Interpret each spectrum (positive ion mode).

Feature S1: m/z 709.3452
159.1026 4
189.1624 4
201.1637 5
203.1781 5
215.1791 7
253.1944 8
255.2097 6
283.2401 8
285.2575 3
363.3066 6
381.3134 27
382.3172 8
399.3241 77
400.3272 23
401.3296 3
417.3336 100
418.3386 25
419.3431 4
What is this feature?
C33H57O14S+; most likely C33H56O14S as [M+H]+. No structure assigned. Class: Steroids and steroid derivatives. Elutes at 4.4 min.
Peaks:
  417.3336 = C27H45O3+
  399.3241 = C27H43O2+
  381.3134 = C27H41O+
  283.2401 = C21H31+
  255.2097 = C19H27+
  253.1944 = C19H25+
  215.1791 = C16H23+
  203.1781 = C15H23+
  201.1637 = C15H21+
  189.1624 = C14H21+

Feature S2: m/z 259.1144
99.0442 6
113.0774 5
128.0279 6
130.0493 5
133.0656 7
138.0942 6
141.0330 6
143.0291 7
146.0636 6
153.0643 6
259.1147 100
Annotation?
Best ion formula, uncertain: C11H16N4NaO2+. This ion alone may not settle the call. Elutes at 1.0 min.

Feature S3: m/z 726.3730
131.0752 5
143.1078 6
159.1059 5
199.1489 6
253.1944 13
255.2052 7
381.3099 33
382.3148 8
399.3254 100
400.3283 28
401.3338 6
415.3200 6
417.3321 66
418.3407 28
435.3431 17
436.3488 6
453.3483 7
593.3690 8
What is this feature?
Best ion formula, uncertain: C33H60NO14S+. Elutes at 4.4 min.
Peaks:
  593.3690 = C30H57O9S+ (C3H3NO5 lost)
  435.3431 = C27H47O4+
  417.3321 = C27H45O3+
  253.1944 = C19H25+
  199.1489 = C15H19+
  143.1078 = C8H15O2+

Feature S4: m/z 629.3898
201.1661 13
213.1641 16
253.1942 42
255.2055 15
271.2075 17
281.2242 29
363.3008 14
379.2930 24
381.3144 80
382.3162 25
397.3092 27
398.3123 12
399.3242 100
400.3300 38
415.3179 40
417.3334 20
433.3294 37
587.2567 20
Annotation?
No confident match or formula. Elutes at 4.3 min.

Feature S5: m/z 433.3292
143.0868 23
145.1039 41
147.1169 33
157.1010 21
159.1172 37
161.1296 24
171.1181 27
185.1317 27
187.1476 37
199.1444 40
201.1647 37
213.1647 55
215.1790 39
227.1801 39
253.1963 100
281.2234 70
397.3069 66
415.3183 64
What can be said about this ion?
C27H45O4+; most likely C27H48O6 as [M+H-2H2O]+. No structure assigned. Class: Steroids and steroid derivatives. Elutes at 3.7 min.
Peaks:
  415.3183 = C27H43O3+ (H2O lost)
  397.3069 = C27H41O2+ (2 H2O lost)
  227.1801 = C17H23+
  215.1790 = C16H23+
  213.1647 = C16H21+
  201.1647 = C15H21+
  187.1476 = C14H19+
  185.1317 = C14H17+
  171.1181 = C13H15+
  159.1172 = C12H15+
  157.1010 = C12H13+
  147.1169 = C11H15+
  143.0868 = C11H11+

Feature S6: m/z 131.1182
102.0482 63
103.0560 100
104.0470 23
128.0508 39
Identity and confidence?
Best ion formula, uncertain: C6H15N2O+. Elutes at 2.5 min.

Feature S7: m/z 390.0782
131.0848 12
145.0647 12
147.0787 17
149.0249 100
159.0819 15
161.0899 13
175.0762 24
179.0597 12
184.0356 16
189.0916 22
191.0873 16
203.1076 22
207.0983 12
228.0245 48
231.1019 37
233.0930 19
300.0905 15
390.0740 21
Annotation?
Best ion formula, uncertain: C16H17NNaO9+. This ion alone may not settle the call. Elutes at 0.8 min.
Peaks:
  231.1019 = C14H15O3+ (C2H2NNaO6 lost)
  228.0245 = C10H7NNaO4+ (C6H10O5 lost)
  203.1076 = C13H15O2+ (C3H2NNaO7 lost)
  189.0916 = C12H13O2+
  184.0356 = C9H7NNaO2+
  175.0762 = C11H11O2+
  145.0647 = C10H9O+
  131.0848 = C10H11+

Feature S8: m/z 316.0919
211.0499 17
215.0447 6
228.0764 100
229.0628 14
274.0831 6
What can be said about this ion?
Formula candidates: C15H14N3O5+, score 0.69. If right, neutral C15H13N3O5, [M+H]+. Assuming C15H14N3O5+: peaks explained: 274.0831 C13H12N3O4+, 228.0764 C12H10N3O2+, 215.0447 C11H7N2O3+, 211.0499 C12H7N2O2+. Elutes at 2.8 min.

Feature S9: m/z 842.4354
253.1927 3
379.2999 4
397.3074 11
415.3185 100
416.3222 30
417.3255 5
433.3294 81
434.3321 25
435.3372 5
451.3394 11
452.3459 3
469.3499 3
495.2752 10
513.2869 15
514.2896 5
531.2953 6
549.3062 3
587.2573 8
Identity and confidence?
C46H60N5O10+; most likely C23H28N2O5 as [2M+NH4]+. No structure assigned. This ion alone may not settle the call. Elutes at 3.8 min.
Peaks:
  379.2999 = C27H39O+

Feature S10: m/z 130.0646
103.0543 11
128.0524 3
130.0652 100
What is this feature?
Ion formula C9H8N+; adduct and structure open. Elutes at 2.3 min.
Peaks:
  130.0652 = C9H8N+ (precursor)
  103.0543 = C8H7+ (HCN lost)

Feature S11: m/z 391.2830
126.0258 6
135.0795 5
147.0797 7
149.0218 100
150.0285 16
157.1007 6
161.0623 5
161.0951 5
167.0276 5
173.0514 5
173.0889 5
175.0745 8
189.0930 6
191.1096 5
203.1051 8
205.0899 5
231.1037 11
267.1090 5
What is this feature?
C24H39O4+; most likely C24H38O4 as [M+H]+. No structure assigned. Class: Benzene and substituted derivatives. Elutes at 1.2 min.
Peaks:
  203.1051 = C13H15O2+ (C11H24O2 lost)
  175.0745 = C11H11O2+
  161.0951 = C11H13O+
  157.1007 = C12H13+
  149.0218 = C8H5O3+
  147.0797 = C10H11O+
  135.0795 = C9H11O+

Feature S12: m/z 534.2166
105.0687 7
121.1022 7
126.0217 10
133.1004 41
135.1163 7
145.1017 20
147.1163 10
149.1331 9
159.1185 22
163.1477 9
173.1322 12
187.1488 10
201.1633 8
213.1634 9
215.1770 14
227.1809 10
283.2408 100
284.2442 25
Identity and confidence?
Small ions: 149.1331 C11H17+, 145.1017 C11H13+, 121.1022 C9H13+. Elutes at 3.6 min.

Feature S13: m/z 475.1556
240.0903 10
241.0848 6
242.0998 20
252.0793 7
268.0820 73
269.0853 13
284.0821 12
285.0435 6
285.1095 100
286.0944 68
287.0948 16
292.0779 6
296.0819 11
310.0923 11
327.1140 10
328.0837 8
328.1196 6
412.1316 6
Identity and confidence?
Best ion formula, uncertain: C22H28NaO10+. This ion alone may not settle the call. Elutes at 2.4 min.

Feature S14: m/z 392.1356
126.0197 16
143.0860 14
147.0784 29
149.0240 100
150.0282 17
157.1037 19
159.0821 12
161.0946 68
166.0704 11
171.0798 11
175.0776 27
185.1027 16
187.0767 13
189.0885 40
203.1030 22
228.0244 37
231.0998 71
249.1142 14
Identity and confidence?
Small ions: 143.0860 C11H11+. Elutes at 0.9 min.

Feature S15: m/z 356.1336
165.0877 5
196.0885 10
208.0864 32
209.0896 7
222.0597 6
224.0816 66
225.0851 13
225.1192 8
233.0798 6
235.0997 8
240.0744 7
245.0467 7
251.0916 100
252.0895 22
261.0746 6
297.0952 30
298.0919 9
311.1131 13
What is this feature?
Precursor loses CH3NO to 311.1131. Elutes at 2.9 min.

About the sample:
Source given for the study: animalia
Acquired on: maXis
Preparation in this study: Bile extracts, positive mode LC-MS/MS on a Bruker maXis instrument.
Method: positive mode LC-MS/MS, maXis
Material: bile
Project: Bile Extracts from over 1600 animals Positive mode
